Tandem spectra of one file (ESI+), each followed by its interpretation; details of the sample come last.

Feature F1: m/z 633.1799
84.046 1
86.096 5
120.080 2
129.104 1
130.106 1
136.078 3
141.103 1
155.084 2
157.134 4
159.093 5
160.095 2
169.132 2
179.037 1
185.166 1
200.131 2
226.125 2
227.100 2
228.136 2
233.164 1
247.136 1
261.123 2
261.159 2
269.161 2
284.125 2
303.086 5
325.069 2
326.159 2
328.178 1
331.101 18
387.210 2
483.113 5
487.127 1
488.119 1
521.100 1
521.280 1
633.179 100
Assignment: By mass alone: 159.093 C10H11N2+, 157.134 C8H17N2O+, 141.103 C7H13N2O+, 86.096 C5H12N+. No formula scored well. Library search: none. tR 2.9 min.

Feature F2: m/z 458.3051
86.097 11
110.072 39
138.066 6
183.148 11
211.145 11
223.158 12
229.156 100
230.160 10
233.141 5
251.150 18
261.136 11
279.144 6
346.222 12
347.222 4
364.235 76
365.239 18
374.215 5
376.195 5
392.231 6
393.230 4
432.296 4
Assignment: By mass alone: 138.066 C6H8N3O+, 110.072 C5H8N3+, 86.097 C5H12N+. No formula scored well. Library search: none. tR 3.3 min.

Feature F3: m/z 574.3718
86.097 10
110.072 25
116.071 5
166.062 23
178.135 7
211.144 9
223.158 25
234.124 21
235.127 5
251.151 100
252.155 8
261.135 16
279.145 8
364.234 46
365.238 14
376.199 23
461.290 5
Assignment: Likely formula C29H47N7O5 ([M+H]+, ion C29H48N7O5+). tR 2.7 min.
Peaks:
- 461.290 C23H37N6O4+
- 376.199 C18H26N5O4+
- 364.234 C18H30N5O3+
- 261.135 C13H17N4O2+
- 251.151 C12H19N4O2+
- 234.124 C12H16N3O2+
- 223.158 C13H21NO2+•
- 211.144 C11H19N2O2+
- 178.135 C10H16N3+
- 166.062 C7H8N3O2+
- 116.071 C5H10NO2+
- 110.072 C5H8N3+
- 86.097 C5H12N+

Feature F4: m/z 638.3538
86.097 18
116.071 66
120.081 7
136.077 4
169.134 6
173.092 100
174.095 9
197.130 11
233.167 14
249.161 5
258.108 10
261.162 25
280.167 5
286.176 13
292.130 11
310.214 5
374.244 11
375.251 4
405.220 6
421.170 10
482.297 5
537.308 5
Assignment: Tentative composition C34H48N5O7+. This spectrum alone may not be enough to confirm it. tR 3.2 min.
Peaks:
- 537.308 C30H41N4O5+
- 405.220 C25H29N2O3+
- 375.251 C18H35N2O6+
- 374.244 C21H32N3O3+
- 310.214 C16H28N3O3+
- 292.130 C14H18N3O4+
- 286.176 C13H24N3O4+
- 280.167 C14H22N3O3+
- 261.162 C15H21N2O2+
- 258.108 C10H16N3O5+
- 249.161 C14H21N2O2+
- 233.167 C14H21N2O+
- 197.130 C10H17N2O2+
- 173.092 C7H13N2O3+
- 169.134 C9H17N2O+
- 136.077 C8H10NO+
- 120.081 C8H10N+
- 116.071 C5H10NO2+
- 86.097 C5H12N+

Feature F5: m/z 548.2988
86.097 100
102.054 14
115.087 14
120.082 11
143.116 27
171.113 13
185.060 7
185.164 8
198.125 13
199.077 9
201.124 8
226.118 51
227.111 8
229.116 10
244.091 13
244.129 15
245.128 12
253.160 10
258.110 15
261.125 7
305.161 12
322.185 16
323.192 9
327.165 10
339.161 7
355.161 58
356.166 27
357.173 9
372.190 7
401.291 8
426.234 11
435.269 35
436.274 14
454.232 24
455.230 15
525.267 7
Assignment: By mass alone: 171.113 C8H15N2O2+, 115.087 C5H11N2O+, 86.097 C5H12N+. No formula scored well. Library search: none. tR 3.2 min.

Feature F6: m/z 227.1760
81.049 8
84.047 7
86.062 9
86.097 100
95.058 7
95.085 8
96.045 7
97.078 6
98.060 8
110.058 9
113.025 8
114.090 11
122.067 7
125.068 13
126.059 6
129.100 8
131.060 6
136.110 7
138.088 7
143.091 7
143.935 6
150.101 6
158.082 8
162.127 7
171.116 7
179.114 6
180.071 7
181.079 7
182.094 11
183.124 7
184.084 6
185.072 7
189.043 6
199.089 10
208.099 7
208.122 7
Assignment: Tentative composition C12H23N2O2+. tR 2.5 min.
Chance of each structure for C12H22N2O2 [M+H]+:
- Crotetamide, CC=CC(=O)N(CC)C(CC)C(=O)N(C)C 28%
- Cyclo-(Leu-Ile), CCC(C)C1N=C(O)C(CC(C)C)N=C1O 8%
- none of these 64%
Peaks:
- 98.060 C5H8NO+
- 96.045 C5H6NO+
- 95.085 C7H11+
- 86.097 C5H12N+

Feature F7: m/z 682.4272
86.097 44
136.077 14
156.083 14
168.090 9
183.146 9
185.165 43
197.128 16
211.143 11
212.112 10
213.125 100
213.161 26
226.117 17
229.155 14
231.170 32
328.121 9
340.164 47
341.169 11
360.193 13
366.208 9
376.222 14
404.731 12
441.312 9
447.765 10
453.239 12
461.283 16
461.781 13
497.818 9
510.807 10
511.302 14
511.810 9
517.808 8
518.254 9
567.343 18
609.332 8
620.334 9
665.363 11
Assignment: By mass alone: 136.077 C8H10NO+, 86.097 C5H12N+. No formula scored well. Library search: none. tR 3.3 min.

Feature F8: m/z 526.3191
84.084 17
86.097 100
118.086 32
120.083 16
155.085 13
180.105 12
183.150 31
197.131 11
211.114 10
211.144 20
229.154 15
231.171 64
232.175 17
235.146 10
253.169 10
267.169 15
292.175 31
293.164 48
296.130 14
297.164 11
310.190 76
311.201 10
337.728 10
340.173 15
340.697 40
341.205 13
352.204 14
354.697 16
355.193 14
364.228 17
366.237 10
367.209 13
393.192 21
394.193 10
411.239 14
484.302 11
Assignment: By mass alone: 118.086 C5H12NO2+, 86.097 C5H12N+. No formula scored well. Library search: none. tR 3.0 min.

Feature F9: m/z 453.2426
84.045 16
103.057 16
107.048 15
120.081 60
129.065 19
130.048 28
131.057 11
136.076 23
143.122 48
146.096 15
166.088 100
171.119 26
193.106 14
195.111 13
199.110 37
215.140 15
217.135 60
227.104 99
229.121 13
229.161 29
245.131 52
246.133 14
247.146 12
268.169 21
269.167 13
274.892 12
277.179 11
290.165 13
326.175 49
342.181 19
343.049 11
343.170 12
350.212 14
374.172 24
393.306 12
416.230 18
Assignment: By mass alone: 136.076 C8H10NO+, 120.081 C8H10N+, 84.045 C4H6NO+. No formula scored well. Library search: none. tR 3.2 min.

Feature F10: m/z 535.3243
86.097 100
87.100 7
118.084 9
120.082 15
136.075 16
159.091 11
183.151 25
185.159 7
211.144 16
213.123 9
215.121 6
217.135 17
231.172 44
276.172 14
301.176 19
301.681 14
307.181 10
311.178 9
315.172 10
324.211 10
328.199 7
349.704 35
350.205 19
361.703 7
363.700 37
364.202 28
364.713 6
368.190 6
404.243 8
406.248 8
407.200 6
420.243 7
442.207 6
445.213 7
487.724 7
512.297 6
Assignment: By mass alone: 120.082 C8H10N+, 86.097 C5H12N+. No formula scored well. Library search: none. tR 3.1 min.

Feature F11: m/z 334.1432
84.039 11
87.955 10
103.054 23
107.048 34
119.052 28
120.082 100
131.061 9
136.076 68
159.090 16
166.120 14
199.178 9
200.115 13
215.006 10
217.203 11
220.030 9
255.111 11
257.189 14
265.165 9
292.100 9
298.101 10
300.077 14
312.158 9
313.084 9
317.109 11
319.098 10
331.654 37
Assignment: Tentative composition C21H20NO3+. tR 3.0 min.

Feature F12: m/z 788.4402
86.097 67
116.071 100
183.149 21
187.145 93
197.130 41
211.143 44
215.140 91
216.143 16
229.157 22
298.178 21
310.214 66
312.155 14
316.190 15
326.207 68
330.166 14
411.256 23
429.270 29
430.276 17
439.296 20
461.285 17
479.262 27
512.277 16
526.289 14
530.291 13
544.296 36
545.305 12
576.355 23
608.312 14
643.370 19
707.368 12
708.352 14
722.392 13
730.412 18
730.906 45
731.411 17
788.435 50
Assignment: By mass alone: 116.071 C5H10NO2+, 86.097 C5H12N+. No formula scored well. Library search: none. tR 3.2 min.

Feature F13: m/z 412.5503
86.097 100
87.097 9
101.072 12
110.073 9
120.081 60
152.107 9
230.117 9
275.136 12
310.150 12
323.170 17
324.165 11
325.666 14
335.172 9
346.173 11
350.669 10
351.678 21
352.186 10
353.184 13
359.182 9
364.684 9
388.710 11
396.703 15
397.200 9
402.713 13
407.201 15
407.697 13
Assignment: By mass alone: 120.081 C8H10N+, 86.097 C5H12N+. No formula scored well. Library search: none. tR 3.1 min.

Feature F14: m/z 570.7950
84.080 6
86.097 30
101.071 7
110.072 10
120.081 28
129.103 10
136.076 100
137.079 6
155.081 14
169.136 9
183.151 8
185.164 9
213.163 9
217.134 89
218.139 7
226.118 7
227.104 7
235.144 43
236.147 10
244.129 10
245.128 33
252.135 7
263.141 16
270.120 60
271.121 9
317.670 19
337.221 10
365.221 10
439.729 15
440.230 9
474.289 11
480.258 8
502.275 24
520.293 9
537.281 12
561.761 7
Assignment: By mass alone: 129.103 C6H13N2O+, 120.081 C8H10N+, 101.071 C4H9N2O+, 86.097 C5H12N+. No formula scored well. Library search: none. tR 2.6 min.

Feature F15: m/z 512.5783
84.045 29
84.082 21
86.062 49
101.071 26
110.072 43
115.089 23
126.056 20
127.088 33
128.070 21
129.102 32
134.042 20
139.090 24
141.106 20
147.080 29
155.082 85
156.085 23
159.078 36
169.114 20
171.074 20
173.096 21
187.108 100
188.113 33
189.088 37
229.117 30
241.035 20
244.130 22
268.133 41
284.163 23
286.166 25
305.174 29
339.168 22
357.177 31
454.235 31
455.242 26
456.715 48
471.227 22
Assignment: By mass alone: 155.082 C7H11N2O2+, 127.088 C6H11N2O+, 126.056 C6H8NO2+, 110.072 C5H8N3+, 101.071 C4H9N2O+, 84.045 C4H6NO+. No formula scored well. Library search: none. tR 2.2 min.

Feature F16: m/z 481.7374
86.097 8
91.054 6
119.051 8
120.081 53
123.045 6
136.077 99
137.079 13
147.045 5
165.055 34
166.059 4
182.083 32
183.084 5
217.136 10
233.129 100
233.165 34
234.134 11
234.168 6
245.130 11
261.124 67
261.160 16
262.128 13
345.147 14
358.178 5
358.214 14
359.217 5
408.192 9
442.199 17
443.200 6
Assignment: By mass alone: 136.077 C8H10NO+, 123.045 C7H7O2+, 120.081 C8H10N+, 91.054 C7H7+, 86.097 C5H12N+. No formula scored well. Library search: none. tR 3.0 min.

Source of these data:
Species: Flavonifractor plautii
MS platform: maXis
Study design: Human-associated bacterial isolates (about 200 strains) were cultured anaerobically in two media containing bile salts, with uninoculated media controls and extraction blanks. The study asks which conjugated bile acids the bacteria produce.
Run details: time: 72 h anaerobic incubation; extract: methanol; material: bacterial culture; medium: fecal culture medium with bile salts; strain: Clostridium orbiscindens CC43_001K; method: polar C18 reverse phase, positive ESI, maXis Q-ToF
Data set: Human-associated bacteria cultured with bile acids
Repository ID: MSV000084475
